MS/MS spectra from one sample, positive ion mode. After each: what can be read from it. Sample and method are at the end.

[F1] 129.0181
	pic 83.049 / 12
	pic 83.069 / 3
	pic 84.044 / 7
	pic 87.008 / 100 (C3H3O3+)
	pic 105.018 / 9
	pic 111.008 / 3
	pic 111.044 / 3
	pic 129.018 / 85 (C5H5O4+ precursor)
ID: Ion formula probably C5H5O4+. Confidence 0.79. Observed at 302 s.
Candidates, with the chance of each: 2-methylidene-1,3-dioxane-4,6-dione, C=C1OC(=O)CC(=O)O1 as [M+H]+ (0.05); Acetonedicarboxylic acid, O=C(O)CC(=O)CC(=O)O as [M+H-H2O]+ (0.05); 3-acetyloxy-3-oxopropanoic acid, CC(=O)OC(=O)CC(=O)O as [M+H-H2O]+ (0.04); 1,4-dioxepine-5,7-dione, O=C1CC(=O)OC=CO1 as [M+H]+ (0.03); none of these (0.83)

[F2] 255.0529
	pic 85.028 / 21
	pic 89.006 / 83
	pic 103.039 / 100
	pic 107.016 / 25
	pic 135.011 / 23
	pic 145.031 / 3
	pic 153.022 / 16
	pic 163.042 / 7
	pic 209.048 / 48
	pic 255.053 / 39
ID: Neutral losses: CH2O2 to 209.048. Formula candidates: C8H15O7S+ (score 0.62, explains 100%). Assuming C8H15O7S+: assigned ions: 209.048 C7H13O5S+, 163.042 C6H11O3S+, 153.022 C4H9O4S+, 135.011 C4H7O3S+, 107.016 C3H7O2S+, 103.039 C4H7O3+, 89.006 C3H5OS+, 85.028 C4H5O2+. Observed at 303 s.

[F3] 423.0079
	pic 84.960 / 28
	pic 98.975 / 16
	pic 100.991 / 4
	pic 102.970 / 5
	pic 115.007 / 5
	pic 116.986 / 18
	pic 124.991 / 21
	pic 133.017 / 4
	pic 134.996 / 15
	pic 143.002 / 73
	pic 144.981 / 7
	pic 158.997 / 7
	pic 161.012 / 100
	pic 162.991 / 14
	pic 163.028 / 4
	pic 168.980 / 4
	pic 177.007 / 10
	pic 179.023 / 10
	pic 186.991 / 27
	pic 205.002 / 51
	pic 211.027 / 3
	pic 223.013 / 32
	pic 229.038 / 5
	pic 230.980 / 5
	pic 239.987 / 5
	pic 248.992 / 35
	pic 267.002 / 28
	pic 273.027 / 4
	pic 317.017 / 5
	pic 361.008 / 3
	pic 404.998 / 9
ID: Reads as metal adduct ion. Confidence 0.62. Observed at 303 s.

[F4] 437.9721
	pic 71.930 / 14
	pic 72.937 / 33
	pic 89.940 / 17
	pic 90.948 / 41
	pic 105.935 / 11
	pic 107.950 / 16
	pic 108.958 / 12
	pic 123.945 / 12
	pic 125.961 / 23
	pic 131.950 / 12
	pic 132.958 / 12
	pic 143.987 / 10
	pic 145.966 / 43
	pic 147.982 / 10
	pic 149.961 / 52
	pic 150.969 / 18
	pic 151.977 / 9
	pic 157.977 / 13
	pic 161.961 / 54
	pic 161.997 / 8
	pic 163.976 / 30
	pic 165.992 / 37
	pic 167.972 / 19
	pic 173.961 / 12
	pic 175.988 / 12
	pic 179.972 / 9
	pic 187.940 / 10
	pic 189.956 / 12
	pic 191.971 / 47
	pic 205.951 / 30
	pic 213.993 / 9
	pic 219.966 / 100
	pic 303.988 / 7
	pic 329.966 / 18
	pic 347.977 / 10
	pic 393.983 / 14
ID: Reads as inorganic or metal-containing ion. Confidence 0.80. Observed at 303 s.

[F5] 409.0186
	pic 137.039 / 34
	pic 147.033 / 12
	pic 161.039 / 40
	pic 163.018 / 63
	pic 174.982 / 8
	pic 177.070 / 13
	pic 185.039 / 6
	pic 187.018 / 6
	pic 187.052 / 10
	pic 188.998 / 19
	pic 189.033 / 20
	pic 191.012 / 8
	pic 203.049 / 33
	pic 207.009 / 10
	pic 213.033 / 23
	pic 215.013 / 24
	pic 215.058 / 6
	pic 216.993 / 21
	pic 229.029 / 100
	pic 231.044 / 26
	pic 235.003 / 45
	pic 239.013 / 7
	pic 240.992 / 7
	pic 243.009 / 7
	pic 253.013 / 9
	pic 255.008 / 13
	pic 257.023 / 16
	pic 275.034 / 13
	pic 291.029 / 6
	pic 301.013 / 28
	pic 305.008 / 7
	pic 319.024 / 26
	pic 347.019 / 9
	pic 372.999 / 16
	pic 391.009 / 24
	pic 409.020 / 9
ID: Reads as metal adduct ion. Confidence 0.76. Observed at 305 s.

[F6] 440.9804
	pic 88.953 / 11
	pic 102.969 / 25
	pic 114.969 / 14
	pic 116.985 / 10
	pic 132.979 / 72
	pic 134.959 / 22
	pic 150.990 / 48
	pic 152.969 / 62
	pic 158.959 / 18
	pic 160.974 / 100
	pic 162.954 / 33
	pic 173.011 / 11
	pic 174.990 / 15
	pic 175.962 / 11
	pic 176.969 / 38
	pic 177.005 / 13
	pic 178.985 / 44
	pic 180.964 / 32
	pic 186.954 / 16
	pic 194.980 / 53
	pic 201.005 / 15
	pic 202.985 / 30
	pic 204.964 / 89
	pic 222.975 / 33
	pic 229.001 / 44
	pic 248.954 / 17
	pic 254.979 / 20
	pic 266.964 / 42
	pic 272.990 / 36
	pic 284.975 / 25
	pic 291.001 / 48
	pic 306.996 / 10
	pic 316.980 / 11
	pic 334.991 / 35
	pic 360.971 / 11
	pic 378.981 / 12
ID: Reads as inorganic or metal-containing ion. Confidence 0.80. Observed at 306 s.

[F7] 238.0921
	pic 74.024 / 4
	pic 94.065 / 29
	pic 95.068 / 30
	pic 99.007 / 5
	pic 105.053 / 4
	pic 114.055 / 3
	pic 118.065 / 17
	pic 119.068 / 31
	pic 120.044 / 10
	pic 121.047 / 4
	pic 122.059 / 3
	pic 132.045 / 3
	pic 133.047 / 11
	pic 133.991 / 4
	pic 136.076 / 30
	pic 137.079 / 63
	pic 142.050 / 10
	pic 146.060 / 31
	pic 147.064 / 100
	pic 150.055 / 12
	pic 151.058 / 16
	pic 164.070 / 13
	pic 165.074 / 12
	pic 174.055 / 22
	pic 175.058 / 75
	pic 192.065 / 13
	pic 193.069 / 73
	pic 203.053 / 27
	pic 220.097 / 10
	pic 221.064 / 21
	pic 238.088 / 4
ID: Unassigned. Observed at 306 s.

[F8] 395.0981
	pic 72.937 / 3
	pic 111.005 / 5 (C3H4NaO3+)
	pic 185.042 / 16
	pic 220.969 / 4
	pic 257.099 / 15 (C10H18NaO6+)
	pic 273.058 / 100 (C9H14NaO8+)
	pic 307.081 / 39 (C10H20NaO7S+)
	pic 395.098 / 34 (C13H24NaO10S+ precursor)
ID: Ion C13H24NaO10S+, likely [M+Na]+ of C13H24O10S; structure open. Confidence 0.71. Observed at 308 s.

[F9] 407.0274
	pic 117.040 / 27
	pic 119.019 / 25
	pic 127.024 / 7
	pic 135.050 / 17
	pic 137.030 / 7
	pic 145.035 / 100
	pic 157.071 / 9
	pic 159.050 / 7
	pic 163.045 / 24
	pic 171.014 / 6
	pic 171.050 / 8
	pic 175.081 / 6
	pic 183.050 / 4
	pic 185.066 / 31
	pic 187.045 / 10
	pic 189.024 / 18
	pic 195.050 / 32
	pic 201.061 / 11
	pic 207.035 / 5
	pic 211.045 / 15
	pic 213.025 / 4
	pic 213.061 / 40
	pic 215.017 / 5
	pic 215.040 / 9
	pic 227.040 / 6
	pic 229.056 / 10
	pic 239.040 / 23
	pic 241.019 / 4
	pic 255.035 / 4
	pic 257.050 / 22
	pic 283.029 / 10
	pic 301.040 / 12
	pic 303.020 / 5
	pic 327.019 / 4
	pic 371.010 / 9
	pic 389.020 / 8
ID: Unknown. Observed at 310 s.

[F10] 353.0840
	pic 145.026 / 27 (C7H6NaO2+)
	pic 173.021 / 68 (C8H6NaO3+)
	pic 179.034 / 4 (C9H7O4+)
	pic 185.042 / 10 (C6H10NaO5+)
	pic 191.031 / 45 (C8H8NaO4+)
	pic 203.053 / 52 (C6H12NaO6+)
	pic 353.084 / 100 (C14H18NaO9+ precursor)
ID: Ion C14H18NaO9+, likely [M+Na]+ of C14H18O9; structure open. Class: Organooxygen compounds. Confidence 0.81. Observed at 310 s.
Candidates for C14H18O9 [M+Na]+, with the chance of each: O=C(O)C(OC1OC(CO)C(O)C(O)C1O)c1ccc(O)cc1 (in silico) (0.16); none of these (0.84)

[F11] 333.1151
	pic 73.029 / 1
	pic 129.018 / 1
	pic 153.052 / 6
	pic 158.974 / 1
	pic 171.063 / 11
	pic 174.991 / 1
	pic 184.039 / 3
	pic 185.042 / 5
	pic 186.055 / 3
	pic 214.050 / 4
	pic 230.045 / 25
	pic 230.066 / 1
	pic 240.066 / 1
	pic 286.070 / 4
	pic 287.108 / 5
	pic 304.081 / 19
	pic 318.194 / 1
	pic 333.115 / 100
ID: Ion formula C12H22NaO9+; adduct and structure open. A better scan would help confirm this. Observed at 311 s.

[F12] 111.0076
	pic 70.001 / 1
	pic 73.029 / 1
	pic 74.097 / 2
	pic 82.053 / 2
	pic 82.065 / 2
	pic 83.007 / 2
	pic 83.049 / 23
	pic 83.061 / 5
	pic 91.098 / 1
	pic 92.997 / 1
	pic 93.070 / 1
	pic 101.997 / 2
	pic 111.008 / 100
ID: Ion formula C5H3O3+; adduct and structure open. Possibly formed in the source. Observed at 313 s.

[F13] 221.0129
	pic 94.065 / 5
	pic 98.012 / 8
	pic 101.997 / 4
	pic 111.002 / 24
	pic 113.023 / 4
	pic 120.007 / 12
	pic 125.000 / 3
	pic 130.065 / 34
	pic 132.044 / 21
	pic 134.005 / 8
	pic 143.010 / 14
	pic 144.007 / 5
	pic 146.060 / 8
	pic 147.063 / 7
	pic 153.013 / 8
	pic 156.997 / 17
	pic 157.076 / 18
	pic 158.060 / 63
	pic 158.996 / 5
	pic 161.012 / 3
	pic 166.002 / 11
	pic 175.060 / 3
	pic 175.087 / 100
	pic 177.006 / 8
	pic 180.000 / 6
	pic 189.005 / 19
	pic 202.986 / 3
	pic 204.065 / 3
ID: Neutral losses: CH2O2 + H2O to 156.997. Observed at 314 s.

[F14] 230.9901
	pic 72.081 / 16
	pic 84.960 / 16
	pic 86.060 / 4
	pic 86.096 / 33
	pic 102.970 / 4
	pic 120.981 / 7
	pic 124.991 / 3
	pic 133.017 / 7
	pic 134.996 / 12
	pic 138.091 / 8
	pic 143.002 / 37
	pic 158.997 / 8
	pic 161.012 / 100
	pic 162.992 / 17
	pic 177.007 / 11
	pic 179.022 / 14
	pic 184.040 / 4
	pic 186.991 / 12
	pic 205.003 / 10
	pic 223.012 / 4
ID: Unassigned. Observed at 318 s.

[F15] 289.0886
	pic 98.984 / 5
	pic 127.039 / 9 (C6H7O3+)
	pic 157.047 / 78 (C5H10NaO4+)
	pic 243.047 / 100 (C8H12NaO7+)
	pic 245.128 / 4
	pic 271.143 / 4
	pic 289.089 / 20 (C10H18NaO8+ precursor)
ID: Ion C10H18NaO8+, likely [M+Na]+ of C10H18O8; structure open. Class: Organooxygen compounds. Confidence 0.77. Observed at 319 s.

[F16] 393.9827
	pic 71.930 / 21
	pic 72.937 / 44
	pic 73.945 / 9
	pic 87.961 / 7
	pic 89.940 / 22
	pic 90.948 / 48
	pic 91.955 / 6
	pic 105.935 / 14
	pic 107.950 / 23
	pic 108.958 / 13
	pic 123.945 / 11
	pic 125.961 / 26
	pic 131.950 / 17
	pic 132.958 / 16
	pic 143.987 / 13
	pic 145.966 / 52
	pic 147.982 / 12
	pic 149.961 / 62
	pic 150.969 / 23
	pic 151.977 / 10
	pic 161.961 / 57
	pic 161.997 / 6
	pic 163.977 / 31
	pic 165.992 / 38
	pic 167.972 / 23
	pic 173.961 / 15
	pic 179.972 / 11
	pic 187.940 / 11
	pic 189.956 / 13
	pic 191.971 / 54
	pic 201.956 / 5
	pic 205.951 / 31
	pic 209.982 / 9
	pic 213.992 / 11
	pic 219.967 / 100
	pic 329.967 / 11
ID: Reads as inorganic or metal-containing ion. Confidence 0.80. Observed at 322 s.

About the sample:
Organism: Solanum lycopersicum
Acquired on: Q Exactive
Preparation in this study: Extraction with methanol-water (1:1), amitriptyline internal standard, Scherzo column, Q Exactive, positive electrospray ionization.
Sample metadata: time: 3 days post planting; material: Seedling; extract: methanol-water (1:1); method: Scherzo column, positive ESI, Q Exactive
Data set: Tomato Endophyte Positive Mode
Tags: Tomato, Endophyte
Repository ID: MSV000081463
